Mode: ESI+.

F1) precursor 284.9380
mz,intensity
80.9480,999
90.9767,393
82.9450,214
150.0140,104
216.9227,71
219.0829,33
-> Reads as inorganic or metal-containing ion. Confidence 0.80. RT 13 s.

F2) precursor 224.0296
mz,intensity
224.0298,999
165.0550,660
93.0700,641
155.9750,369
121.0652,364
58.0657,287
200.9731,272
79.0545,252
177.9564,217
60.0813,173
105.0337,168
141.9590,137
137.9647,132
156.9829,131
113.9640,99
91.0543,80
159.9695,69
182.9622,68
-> Unassigned. RT 104 s.

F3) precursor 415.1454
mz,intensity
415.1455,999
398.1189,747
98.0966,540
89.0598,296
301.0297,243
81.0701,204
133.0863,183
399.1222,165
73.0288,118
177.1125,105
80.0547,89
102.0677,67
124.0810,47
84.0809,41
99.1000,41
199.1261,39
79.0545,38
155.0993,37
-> Tentatively flecainide, O=C(NCC1CCCCN1)c1cc(OCC(F)(F)F)ccc1OCC(F)(F)F (C17H20F6N2O3, [M+H]+). Class: Benzene and substituted derivatives. Confidence 0.63. RT 210 s.
Peaks: 415.1455 precursor; 398.1189 C17H18F6NO3+ (loss of NH3); 301.0297 C11H7F6O3+; 199.1261 C7H17F2N2O2+; 155.0993 C5H13F2N2O+; 98.0966 C6H12N+; 84.0809 C5H10N+; 81.0701 C6H9+; 79.0545 C6H7+; 73.0288 C3H5O2+
Ranked candidates for C17H20F6N2O3 [M+H]+: flecainide, O=C(NCC1CCCCN1)c1cc(OCC(F)(F)F)ccc1OCC(F)(F)F (0.63); something else (0.37)

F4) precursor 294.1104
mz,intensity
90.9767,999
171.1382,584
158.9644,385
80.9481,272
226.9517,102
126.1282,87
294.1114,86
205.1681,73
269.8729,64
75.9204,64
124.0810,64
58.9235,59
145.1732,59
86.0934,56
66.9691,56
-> Low-mass fragments fit 171.1382 C10H19O2+, 126.1282 C8H16N+. RT 254 s.

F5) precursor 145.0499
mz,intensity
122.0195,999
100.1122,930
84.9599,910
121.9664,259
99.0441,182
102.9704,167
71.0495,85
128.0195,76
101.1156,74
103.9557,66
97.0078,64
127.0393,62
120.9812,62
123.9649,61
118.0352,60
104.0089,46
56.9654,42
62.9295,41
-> Ion formula C6H9O4+; adduct and structure open. Some main peaks are unassigned, so the spectrum may be mixed. RT 105 s.

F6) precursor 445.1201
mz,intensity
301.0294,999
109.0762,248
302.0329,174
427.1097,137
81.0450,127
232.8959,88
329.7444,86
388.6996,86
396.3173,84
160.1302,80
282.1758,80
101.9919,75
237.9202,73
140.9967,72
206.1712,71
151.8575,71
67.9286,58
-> Tentative composition C22H23Cl2N4O2+. Confidence 0.74. RT 222 s.
Peaks: 427.1097 C22H21Cl2N4O+ (loss of H2O); 301.0294 C16H11Cl2N2+; 140.9967 C4H2ClN4+; 109.0762 C6H9N2+; 81.0450 C4H5N2+

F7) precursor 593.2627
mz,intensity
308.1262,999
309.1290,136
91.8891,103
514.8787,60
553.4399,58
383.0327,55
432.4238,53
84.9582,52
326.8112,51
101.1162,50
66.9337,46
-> Tentatively Piperine, O=C(C=CC=Cc1ccc2c(c1)OCO2)N1CCCCC1 (C17H19NO3, [2M+Na]+). This ion alone may not settle the call. Confidence 0.56. RT 276 s.
Peaks: 308.1262 C17H19NNaO3+

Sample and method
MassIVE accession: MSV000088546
